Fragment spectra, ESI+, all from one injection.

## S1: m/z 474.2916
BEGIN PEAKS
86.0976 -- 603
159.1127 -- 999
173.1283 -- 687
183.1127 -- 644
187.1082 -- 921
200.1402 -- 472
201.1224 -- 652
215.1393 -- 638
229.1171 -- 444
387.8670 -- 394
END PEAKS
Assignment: Fragments with one fitting formula: 159.1127 C7H15N2O2+. tR 227 s.

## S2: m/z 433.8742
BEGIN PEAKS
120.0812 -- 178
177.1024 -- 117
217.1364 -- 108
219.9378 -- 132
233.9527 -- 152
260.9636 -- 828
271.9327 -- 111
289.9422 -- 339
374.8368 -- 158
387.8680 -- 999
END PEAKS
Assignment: The ion is C14H10BrClNO2S3+. tR 227 s.

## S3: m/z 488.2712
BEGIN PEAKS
86.0976 -- 622 [C5H12N+]
147.0765 -- 138 [C5H11N2O3+]
171.1120 -- 135
183.1118 -- 167 [C7H13N5O+•]
187.1077 -- 152 [C8H15N2O3+]
197.1290 -- 194 [C10H17N2O2+]
201.1228 -- 999
215.1382 -- 387
229.1177 -- 603 [C8H15N5O3+•]
243.1315 -- 209
END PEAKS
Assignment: Tentative composition C21H38N5O8+. tR 228 s.

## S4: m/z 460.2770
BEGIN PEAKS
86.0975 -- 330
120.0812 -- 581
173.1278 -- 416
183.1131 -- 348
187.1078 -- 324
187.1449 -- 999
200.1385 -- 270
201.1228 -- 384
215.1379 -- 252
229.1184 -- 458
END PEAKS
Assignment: Fragments with one fitting formula: 120.0812 C8H10N+. tR 228 s.

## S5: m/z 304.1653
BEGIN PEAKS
117.0592 -- 66
130.0652 -- 165 [C9H8N+]
132.0811 -- 397 [C9H10N+]
142.0658 -- 93 [C10H8N+]
144.0818 -- 122 [C10H10N+]
146.0601 -- 200 [C9H8NO+]
159.0919 -- 999 [C10H11N2+]
160.0953 -- 133
170.0605 -- 173 [C11H8NO+]
188.0706 -- 423 [C11H10NO2+]
END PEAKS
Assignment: Tentatively Val-trp, CC(C)C(N)C(=O)NC(Cc1c[nH]c2ccccc12)C(=O)O or a related isomer (C16H21N3O3, [M+H]+). Class: Carboxylic acids and derivatives. tR 229 s.
Chance of each structure for C16H21N3O3 [M+H]+: Val-trp, CC(C)C(N)C(=O)NC(Cc1c[nH]c2ccccc12)C(=O)O: 0.59 | 2-(2-aminopentanoylamino)-3-(1H-indol-3-yl)propanoic acid, CCCC(N)C(=O)NC(Cc1c[nH]c2ccccc12)C(=O)O: 0.07 | tryptophylvaline, CC(C)C(NC(=O)C(N)Cc1c[nH]c2ccccc12)C(=O)O: 0.04 | not listed: 0.30

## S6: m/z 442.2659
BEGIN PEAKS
86.0973 -- 314 [C5H12N+]
120.0808 -- 163 [C8H10N+]
127.0877 -- 168 [C6H11N2O+]
141.1031 -- 284 [C7H13N2O+]
169.0976 -- 303 [C8H13N2O2+]
186.1240 -- 999 [C8H16N3O2+]
200.1408 -- 227
214.1178 -- 233
215.1361 -- 177
229.1543 -- 955 [C11H21N2O3+]
END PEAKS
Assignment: C20H36N5O6+; most likely C20H35N5O6 as [M+H]+. No structure assigned. tR 230 s.
Chance of each structure for C20H35N5O6 [M+H]+: CCC(C)C(NC(=O)C1CCCN1C(=O)C(NC(=O)C(N)CC(N)=O)C(C)C)C(=O)O (in silico): 0.11 | CC(C)CC(NC(=O)C1CCCN1C(=O)C(NC(=O)C(N)CC(N)=O)C(C)C)C(=O)O (in silico): 0.07 | not listed: 0.82

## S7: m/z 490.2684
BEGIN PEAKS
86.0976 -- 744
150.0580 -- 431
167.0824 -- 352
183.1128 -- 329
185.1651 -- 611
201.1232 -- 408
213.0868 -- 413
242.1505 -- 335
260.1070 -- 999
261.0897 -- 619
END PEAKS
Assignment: Fragments with one fitting formula: 167.0824 C8H11N2O2+. tR 231 s.

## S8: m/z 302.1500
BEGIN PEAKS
86.0986 -- 99
116.0713 -- 114 [C5H10NO2+]
130.0650 -- 147 [C9H8N+]
132.0812 -- 478 [C9H10N+]
144.0823 -- 104
146.0604 -- 96 [C9H8NO+]
159.0918 -- 999 [C10H11N2+]
160.0959 -- 96
170.0601 -- 254 [C11H8NO+]
188.0700 -- 229
END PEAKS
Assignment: Likely trp-pro, NC(Cc1c[nH]c2ccccc12)C(=O)N1CCCC1C(=O)O or a close isomer (C16H19N3O3, [M+H]+). tR 231 s.
Chance of each structure for C16H19N3O3 [M+H]+: trp-pro, NC(Cc1c[nH]c2ccccc12)C(=O)N1CCCC1C(=O)O: 0.82 | not listed: 0.18

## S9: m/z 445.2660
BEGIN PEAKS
86.0978 -- 659
120.0813 -- 999 [C8H10N+]
136.0762 -- 562 [C8H10NO+]
171.1491 -- 443 [C9H19N2O+]
183.1129 -- 255 [C9H15N2O2+]
185.1646 -- 337 [C10H21N2O+]
186.1239 -- 355 [C8H16N3O2+]
187.1077 -- 424 [C8H15N2O3+]
201.1231 -- 276 [C9H17N2O3+]
229.1541 -- 759
END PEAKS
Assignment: C20H37N4O7+; most likely C20H36N4O7 as [M+H]+. No structure assigned. A better scan would help confirm this. tR 233 s.

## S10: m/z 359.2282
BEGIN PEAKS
86.0977 -- 999
132.1015 -- 191 [C6H14NO2+]
141.1020 -- 392 [C7H13N2O+]
155.1187 -- 437 [C8H15N2O+]
156.1012 -- 173
166.0883 -- 144
183.1119 -- 298
187.1457 -- 132
200.1398 -- 378 [C9H18N3O2+]
201.1236 -- 521 [C9H17N2O3+]
END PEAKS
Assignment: The ion is C16H31N4O5+. tR 234 s.

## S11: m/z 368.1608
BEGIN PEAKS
91.0542 -- 81 [C7H7+]
119.0499 -- 184 [C8H7O+]
120.0814 -- 179 [C8H10N+]
129.1022 -- 100 [C6H13N2O+]
136.0764 -- 999 [C8H10NO+]
137.0795 -- 110
146.0619 -- 183
159.0899 -- 101
188.0703 -- 584 [C11H10NO2+]
260.1044 -- 79 [C13H14N3O3+]
END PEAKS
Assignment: Likely YW dipeptide, NC(Cc1ccc(O)cc1)C(=O)NC(Cc1c[nH]c2ccccc12)C(=O)O or a close isomer (C20H21N3O4, [M+H]+). Class: Carboxylic acids and derivatives. tR 234 s.
Chance of each structure for C20H21N3O4 [M+H]+: YW dipeptide, NC(Cc1ccc(O)cc1)C(=O)NC(Cc1c[nH]c2ccccc12)C(=O)O: 0.71 | not listed: 0.29

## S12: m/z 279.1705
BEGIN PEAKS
86.0979 -- 104
91.0553 -- 32
94.0666 -- 35
103.0544 -- 102 [C8H7+]
110.0725 -- 41
120.0810 -- 999 [C8H10N+]
121.0830 -- 57
123.0681 -- 57
124.0755 -- 42 [C7H10NO+]
139.1126 -- 54 [C9H15O+]
END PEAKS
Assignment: Tentatively H-Phe-Leu-OH, CC(C)CC(NC(=O)C(N)Cc1ccccc1)C(=O)O or a related isomer (C15H22N2O3, [M+H]+). tR 239 s.

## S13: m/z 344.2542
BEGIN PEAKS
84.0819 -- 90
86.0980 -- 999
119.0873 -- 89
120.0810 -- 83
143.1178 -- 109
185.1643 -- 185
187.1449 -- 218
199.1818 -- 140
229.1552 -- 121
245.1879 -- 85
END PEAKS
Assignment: The ion is C17H34N3O4+. A better scan would help confirm this. Much of the strong signal is not assigned to this ion. tR 240 s.

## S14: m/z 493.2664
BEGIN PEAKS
86.0982 -- 435
120.0821 -- 733
136.0765 -- 705 [C8H10NO+]
166.0859 -- 646 [C9H12NO2+]
171.1490 -- 999 [C9H19N2O+]
199.1443 -- 488 [C10H19N2O2+]
201.1236 -- 351 [C9H17N2O3+]
229.1189 -- 351 [C10H17N2O4+]
231.1109 -- 478
277.1198 -- 762 [C14H17N2O4+]
END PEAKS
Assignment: C24H37N4O7+; most likely C24H36N4O7 as [M+H]+. No structure assigned. tR 241 s.
Chance of each structure for C24H36N4O7 [M+H]+: CC(C)C(NC(=O)C(N)CCC(=O)O)C(=O)NC(C(=O)NC(Cc1ccccc1)C(=O)O)C(C)C (in silico): 0.09 | CC(C)C(N)C(=O)NC(C(=O)NC(CCC(=O)O)C(=O)NC(Cc1ccccc1)C(=O)O)C(C)C (in silico): 0.04 | CCC(N)C(=O)NC(CC(C)C)C(=O)NC(CCC(=O)O)C(=O)NC(Cc1ccccc1)C(=O)O (in silico): 0.04 | not listed: 0.83

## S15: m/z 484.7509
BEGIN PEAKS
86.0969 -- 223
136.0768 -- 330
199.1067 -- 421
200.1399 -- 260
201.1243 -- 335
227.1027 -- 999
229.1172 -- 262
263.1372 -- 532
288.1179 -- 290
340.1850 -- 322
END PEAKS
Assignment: Fragments with one fitting formula: 86.0969 C5H12N+. tR 242 s.

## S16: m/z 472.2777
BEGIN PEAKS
86.0983 -- 422
132.1021 -- 167 [C6H14NO2+]
185.1651 -- 417 [C10H21N2O+]
187.1438 -- 999 [C9H19N2O2+]
197.1289 -- 559 [C10H17N2O2+]
201.1241 -- 170 [C9H17N2O3+]
213.1605 -- 156 [C11H21N2O2+]
215.1395 -- 285 [C10H19N2O3+]
229.1182 -- 125 [C10H17N2O4+]
243.1351 -- 653 [C11H19N2O4+]
END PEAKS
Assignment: Tentative composition C21H38N5O7+. Another ion of the same compound would help confirm this. tR 243 s.

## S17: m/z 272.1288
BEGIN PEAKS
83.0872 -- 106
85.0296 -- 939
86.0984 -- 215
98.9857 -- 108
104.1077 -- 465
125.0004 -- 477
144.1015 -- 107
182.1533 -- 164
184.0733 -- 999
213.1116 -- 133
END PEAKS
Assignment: Fragments with one fitting formula: 104.1077 C5H14NO+. tR 245 s.

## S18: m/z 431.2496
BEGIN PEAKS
86.0978 -- 999
143.1175 -- 692 [C7H15N2O+]
159.1122 -- 377 [C7H15N2O2+]
171.1137 -- 269 [C8H15N2O2+]
173.1288 -- 268 [C8H17N2O2+]
188.0707 -- 336 [C11H10NO2+]
197.1295 -- 275 [C10H17N2O2+]
199.1804 -- 502 [C11H23N2O+]
229.1543 -- 414 [C11H21N2O3+]
243.1355 -- 338 [C11H19N2O4+]
END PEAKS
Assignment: C19H35N4O7+; most likely C19H34N4O7 as [M+H]+. No structure assigned. A better scan would help confirm this. tR 246 s.

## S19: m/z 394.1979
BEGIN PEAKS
84.0826 -- 58
86.0970 -- 110 [C5H12N+]
120.0813 -- 999 [C8H10N+]
121.0842 -- 100
129.1026 -- 109 [C6H13N2O+]
132.1016 -- 82 [C6H14NO2+]
201.1237 -- 159 [C9H17N2O3+]
217.0966 -- 92
235.1084 -- 80 [C12H15N2O3+]
392.2646 -- 77
END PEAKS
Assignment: C19H28N3O6+; most likely C19H27N3O6 as [M+H]+. No structure assigned. tR 247 s.
Chance of each structure for C19H27N3O6 [M+H]+: Phe-Asp-Ile, CCC(C)C(NC(=O)C(CC(=O)O)NC(=O)C(N)Cc1ccccc1)C(=O)O: 0.19 | Phe-Asp-Leu, CC(C)CC(NC(=O)C(CC(=O)O)NC(=O)C(N)Cc1ccccc1)C(=O)O: 0.13 | not listed: 0.68

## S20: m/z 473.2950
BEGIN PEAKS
86.0975 -- 677 [C5H12N+]
132.1022 -- 273 [C6H14NO2+]
185.1650 -- 975 [C10H21N2O+]
197.1282 -- 490 [C10H17N2O2+]
199.1813 -- 160 [C11H23N2O+]
213.1597 -- 392 [C11H21N2O2+]
215.1397 -- 366 [C10H19N2O3+]
243.1334 -- 999
244.1366 -- 175
247.1107 -- 611 [C16H13N3+•]
END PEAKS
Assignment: C22H41N4O7+; most likely C22H40N4O7 as [M+H]+. No structure assigned. tR 250 s.

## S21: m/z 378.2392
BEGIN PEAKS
86.0977 -- 750
120.0816 -- 999 [C8H10N+]
121.0845 -- 135
169.1335 -- 95 [C9H17N2O+]
172.1147 -- 99
173.0911 -- 165
185.1649 -- 433 [C10H21N2O+]
217.1353 -- 135
229.1548 -- 136 [C11H21N2O3+]
233.1665 -- 253
END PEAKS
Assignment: Tentatively Val-Ile-Phe, CCC(C)C(NC(=O)C(N)C(C)C)C(=O)NC(Cc1ccccc1)C(=O)O or a related isomer (C20H31N3O4, [M+H]+). A better scan would help confirm this. tR 251 s.
Chance of each structure for C20H31N3O4 [M+H]+: Val-Leu-Phe, CC(C)CC(NC(=O)C(N)C(C)C)C(=O)NC(Cc1ccccc1)C(=O)O: 0.17 | Val-Ile-Phe, CCC(C)C(NC(=O)C(N)C(C)C)C(=O)NC(Cc1ccccc1)C(=O)O: 0.07 | not listed: 0.76

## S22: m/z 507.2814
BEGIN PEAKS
86.0978 -- 545
120.0809 -- 999 [C8H10N+]
136.0764 -- 398 [C8H10NO+]
183.1126 -- 302 [C9H15N2O2+]
215.1389 -- 236 [C10H19N2O3+]
221.1283 -- 185 [C12H17N2O2+]
229.1192 -- 379 [C10H17N2O4+]
229.1540 -- 407
233.1649 -- 571 [C14H21N2O+]
243.1332 -- 347
END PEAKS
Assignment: C25H39N4O7+; most likely C25H38N4O7 as [M+H]+. No structure assigned. tR 251 s.

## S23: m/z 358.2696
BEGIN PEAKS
85.0297 -- 371
86.0974 -- 999 [C5H12N+]
110.0708 -- 126 [C5H8N3+]
120.0810 -- 121 [C8H10N+]
132.1017 -- 117 [C6H14NO2+]
133.1013 -- 410 [C10H13+]
151.1128 -- 203 [C10H15O+]
179.1069 -- 123 [C11H15O2+]
199.1805 -- 632 [C11H23N2O+]
245.1830 -- 134
END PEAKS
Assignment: C18H36N3O4+; most likely C18H35N3O4 as [M+H]+. No structure assigned. A better scan would help confirm this. tR 254 s.
Chance of each structure for C18H35N3O4 [M+H]+: Leu-leu-leu, CC(C)CC(N)C(=O)NC(CC(C)C)C(=O)NC(CC(C)C)C(=O)O: 0.12 | Leu-Leu-Ile, CCC(C)C(NC(=O)C(CC(C)C)NC(=O)C(N)CC(C)C)C(=O)O: 0.03 | Ile-Ile-Ile, CCC(C)C(N)C(=O)NC(C(=O)NC(C(=O)O)C(C)CC)C(C)CC: 0.03 | not listed: 0.82

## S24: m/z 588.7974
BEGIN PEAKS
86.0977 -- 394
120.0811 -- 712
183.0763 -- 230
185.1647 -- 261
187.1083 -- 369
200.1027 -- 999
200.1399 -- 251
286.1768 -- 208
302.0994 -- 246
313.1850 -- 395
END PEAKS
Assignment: Fragments with one fitting formula: 120.0811 C8H10N+. tR 260 s.

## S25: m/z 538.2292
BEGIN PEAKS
86.0973 -- 341 [C5H12N+]
120.0808 -- 511 [C8H10N+]
159.0899 -- 231
183.1488 -- 665 [C10H19N2O+]
211.1443 -- 999 [C11H19N2O2+]
215.1389 -- 959 [C10H19N2O3+]
244.1076 -- 229 [C13H14N3O2+]
263.1389 -- 221 [C14H19N2O3+]
277.1197 -- 229 [C14H17N2O4+]
328.1148 -- 223 [C13H18N3O7+]
END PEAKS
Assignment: Tentative composition C27H32N5O7+. tR 261 s.

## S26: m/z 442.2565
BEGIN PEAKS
86.0979 -- 67
104.1079 -- 233 [C5H14NO+]
125.0005 -- 83 [C2H6O4P+]
184.0733 -- 999 [C5H15NO4P+]
185.0767 -- 66
258.1102 -- 23
259.1898 -- 33
424.2463 -- 42 [C19H39NO7P+]
442.2561 -- 142 [precursor]
END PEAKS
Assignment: Tentatively the lipid LPC 11:0;O (C19H40NO8P, [M+H]+). tR 265 s.

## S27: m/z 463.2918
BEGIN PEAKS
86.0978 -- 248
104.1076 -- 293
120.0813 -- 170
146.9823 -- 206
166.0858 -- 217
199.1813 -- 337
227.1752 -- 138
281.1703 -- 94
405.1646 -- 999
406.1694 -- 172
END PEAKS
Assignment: Tentative composition C24H39N4O5+. tR 265 s.

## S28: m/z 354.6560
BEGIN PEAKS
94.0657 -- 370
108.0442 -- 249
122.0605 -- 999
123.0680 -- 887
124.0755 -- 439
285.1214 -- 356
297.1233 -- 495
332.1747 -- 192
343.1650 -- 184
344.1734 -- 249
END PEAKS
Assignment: Fragments with one fitting formula: 124.0755 C7H10NO+, 122.0605 C7H8NO+, 108.0442 C6H6NO+, 94.0657 C6H8N+. tR 265 s.

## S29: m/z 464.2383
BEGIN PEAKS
86.0976 -- 226 [C5H12N+]
104.1090 -- 265
120.0808 -- 240 [C8H10N+]
157.1330 -- 117
166.0841 -- 182 [C7H13NNaO2+]
199.1800 -- 191
259.1902 -- 155 [C14H27O4+]
405.1646 -- 999 [C16H31NaO8P+]
406.1680 -- 222
464.2343 -- 122 [precursor]
END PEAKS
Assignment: Tentatively the lipid LPC 11:0;O (C19H40NO8P, [M+Na]+). A better scan would help confirm this. tR 267 s.

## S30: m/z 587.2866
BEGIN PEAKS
86.0980 -- 356
199.1811 -- 735 [C11H23N2O+]
200.1400 -- 737 [C9H18N3O2+]
227.1756 -- 795 [C12H23N2O2+]
228.1340 -- 512 [C10H18N3O3+]
341.2175 -- 999
342.2191 -- 193
450.2030 -- 137 [C25H28N3O5+]
454.3040 -- 163
464.2190 -- 254 [C26H30N3O5+]
END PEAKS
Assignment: C33H39N4O6+; most likely C33H38N4O6 as [M+H]+. No structure assigned. A better scan would help confirm this. tR 270 s.
Chance of each structure for C33H38N4O6 [M+H]+: C=CC1=C(C)C(Cc2[nH]c(C=C3N=C(CC4NC(=O)C(C)=C4C=C)C(C)=C3CCC(=O)O)c(CCC(=O)O)c2C)NC1=O (in silico): 0.10 | not listed: 0.90

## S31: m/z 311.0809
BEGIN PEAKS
92.0507 -- 154 [C6H6N+ (piece *c1ccc(N)cc1)]
108.0452 -- 362 [C6H6NO+]
154.0616 -- 97 [C6H8N3O2+ (piece *Nc1cc(OC)nc(OC)n1)]
155.0691 -- 66
156.0115 -- 353 [C6H6NO2S+ (piece *S(=O)(=O)c1ccc(N)cc1)]
156.0771 -- 999 [C6H10N3O2+ (piece *Nc1cc(OC)nc(OC)n1)]
173.0583 -- 74
218.0227 -- 87 [C6H8N3O4S+ (piece *S(=O)(=O)Nc1cc(OC)nc(OC)n1)]
245.1031 -- 110 [C12H13N4O2+]
311.0805 -- 159 [precursor]
END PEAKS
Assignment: Likely Sulfadimethoxine, COc1cc(NS(=O)(=O)c2ccc(N)cc2)nc(OC)n1 (C12H14N4O4S, [M+H]+). Class: Benzene and substituted derivatives. tR 288 s.
Chance of each structure for C12H14N4O4S [M+H]+: Sulfadimethoxine, COc1cc(NS(=O)(=O)c2ccc(N)cc2)nc(OC)n1: 0.79 | sulphamoprine, COc1cc(OC)nc(NS(=O)(=O)c2ccc(N)cc2)n1: 0.09 | Sulfadoxine, COc1ncnc(NS(=O)(=O)c2ccc(N)cc2)c1OC: 0.05 | not listed: 0.07

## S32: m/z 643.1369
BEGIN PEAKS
86.0982 -- 141
159.0928 -- 201 [C10H11N2+]
185.1640 -- 203
199.1815 -- 159
213.1602 -- 274 [C11H21N2O2+]
272.1773 -- 132
284.1972 -- 239
301.1545 -- 221
318.1800 -- 278
333.0620 -- 999
END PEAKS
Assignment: Likely Sulfadimethoxine, COc1cc(NS(=O)(=O)c2ccc(N)cc2)nc(OC)n1 (C12H14N4O4S, [2M+Na]+). Class: Benzene and substituted derivatives. Another ion of the same compound would help confirm this. tR 291 s.

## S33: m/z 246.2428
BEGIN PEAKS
88.0775 -- 105
102.0912 -- 66
106.0870 -- 167
142.1217 -- 27
154.1256 -- 43
202.2202 -- 49
228.1040 -- 15
228.2317 -- 190 [C14H30NO+]
229.2325 -- 30
246.2427 -- 999 [precursor]
END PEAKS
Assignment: The ion is C14H32NO2+. A better scan would help confirm this. tR 296 s.

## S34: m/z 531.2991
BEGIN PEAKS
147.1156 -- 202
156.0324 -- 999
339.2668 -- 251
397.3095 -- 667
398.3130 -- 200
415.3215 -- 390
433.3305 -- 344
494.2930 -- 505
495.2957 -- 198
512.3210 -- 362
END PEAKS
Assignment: Tentative composition C27H47O8S+. A better scan would help confirm this. tR 296 s.

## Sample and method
Species: Kyphosus sandwicensis
Mass spectrometer: maXis
Study design: Untargeted metabolomics of gut sections from Kyphosus fish fed monodiets of seaweeds (Sargassum, Gracilaria or a mixture) in captivity, compared with wild-caught fish. The design compares diets and gut sections.
Preparation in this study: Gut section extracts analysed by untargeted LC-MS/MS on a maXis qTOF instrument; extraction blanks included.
Setting: farmed
Material: gut (foregut or midgut)
Treatment: mixed Sargassum and Gracilaria diet
Study: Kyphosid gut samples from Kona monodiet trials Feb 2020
Tags: fish, seaweed, digestion, metabolomics
Repository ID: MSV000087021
